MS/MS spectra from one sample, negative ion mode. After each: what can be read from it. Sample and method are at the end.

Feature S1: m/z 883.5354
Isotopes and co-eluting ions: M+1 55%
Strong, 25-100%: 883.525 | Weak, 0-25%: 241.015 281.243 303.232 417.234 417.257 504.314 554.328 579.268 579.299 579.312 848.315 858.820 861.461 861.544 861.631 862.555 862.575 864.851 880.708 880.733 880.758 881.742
Ion formula probably C47H80O13P-. Elutes at 3.1 min.

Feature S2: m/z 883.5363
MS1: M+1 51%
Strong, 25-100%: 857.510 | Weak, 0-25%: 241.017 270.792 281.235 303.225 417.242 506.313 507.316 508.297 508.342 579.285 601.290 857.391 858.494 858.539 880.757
Likely the lipid PI 38:5 (C47H81O13P, [M-H]-). Estimated probability 0.77. Elutes at 3.1 min.
Annotated peaks: 857.510: C45H78O13P-

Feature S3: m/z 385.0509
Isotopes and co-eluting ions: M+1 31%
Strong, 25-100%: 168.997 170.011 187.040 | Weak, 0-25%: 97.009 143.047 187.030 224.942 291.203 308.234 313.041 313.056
[M-H]- of C18H14N2O6S; best candidate, uncertain: Cc1ccc(N=Nc2c(O)c(C(=O)O)cc3ccccc23)c(S(=O)(=O)O)c1. Estimated probability 0.53. Elutes at 3.1 min.
Possible structures for C18H14N2O6S [M-H]- (probability): Cc1ccc(N=Nc2c(O)c(C(=O)O)cc3ccccc23)c(S(=O)(=O)O)c1: 53% | something else: 47%
Annotated peaks: 168.997: C7H5O3S- | 170.011: C6H4NO5- | 313.056: C17H13O4S-

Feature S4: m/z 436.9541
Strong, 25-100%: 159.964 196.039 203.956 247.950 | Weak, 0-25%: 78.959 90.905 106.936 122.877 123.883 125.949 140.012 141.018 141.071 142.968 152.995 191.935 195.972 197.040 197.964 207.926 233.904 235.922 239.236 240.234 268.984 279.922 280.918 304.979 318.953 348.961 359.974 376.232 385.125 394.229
Reads as inorganic or metal-containing ion. A better scan would help confirm this. Estimated probability 0.77. The spectrum may be mixed. Elutes at 3.1 min.

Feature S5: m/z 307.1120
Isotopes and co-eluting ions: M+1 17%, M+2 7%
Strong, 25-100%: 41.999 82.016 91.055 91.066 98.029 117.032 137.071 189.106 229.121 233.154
Ion formula probably C15H19N2O3S-. Estimated probability 0.57. Elutes at 3.1 min.
Possible structures for C15H20N2O3S [M-H]- (probability): benzylpenilloic acid, CC1(C)SC(CNC(=O)Cc2ccccc2)NC1C(=O)O: 46% | something else: 54%
Annotated peaks: 41.999: CNO- | 91.055: C7H7- | 137.071: C7H9N2O- | 229.121: C15H17O2-

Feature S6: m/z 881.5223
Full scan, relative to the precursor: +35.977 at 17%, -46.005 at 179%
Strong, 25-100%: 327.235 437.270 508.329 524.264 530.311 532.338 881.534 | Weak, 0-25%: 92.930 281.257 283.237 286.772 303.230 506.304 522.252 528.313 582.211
Ion formula probably C47H78O13P-. Estimated probability 0.77. Elutes at 3.1 min.
Annotated peaks: 327.235: C22H31O2-

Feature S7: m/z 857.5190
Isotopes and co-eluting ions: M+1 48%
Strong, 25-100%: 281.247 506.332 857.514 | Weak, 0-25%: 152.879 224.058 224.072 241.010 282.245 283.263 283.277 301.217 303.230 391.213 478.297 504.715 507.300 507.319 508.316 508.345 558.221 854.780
Ion formula probably C45H78O13P-. Estimated probability 0.74. Elutes at 3.1 min.
Annotated peaks: 281.247: C18H33O2- | 283.263: C18H35O2- | 507.319: C25H47O10- | 857.514: precursor

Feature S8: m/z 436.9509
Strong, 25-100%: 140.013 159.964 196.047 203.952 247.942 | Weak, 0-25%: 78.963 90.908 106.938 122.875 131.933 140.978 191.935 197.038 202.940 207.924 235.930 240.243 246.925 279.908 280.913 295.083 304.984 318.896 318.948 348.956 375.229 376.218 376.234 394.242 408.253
Reads as inorganic or metal-containing ion. Estimated probability 0.65. Elutes at 3.1 min.

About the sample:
Source: Homo sapiens
Acquired on: ABI Sciex 6600 TripleTOF
Preparation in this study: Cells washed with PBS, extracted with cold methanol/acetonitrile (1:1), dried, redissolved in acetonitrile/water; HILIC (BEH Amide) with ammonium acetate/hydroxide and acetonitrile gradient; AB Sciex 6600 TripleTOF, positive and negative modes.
Genotype: wild type
Strain: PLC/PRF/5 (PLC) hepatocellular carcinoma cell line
Material: Cultured cells
Sample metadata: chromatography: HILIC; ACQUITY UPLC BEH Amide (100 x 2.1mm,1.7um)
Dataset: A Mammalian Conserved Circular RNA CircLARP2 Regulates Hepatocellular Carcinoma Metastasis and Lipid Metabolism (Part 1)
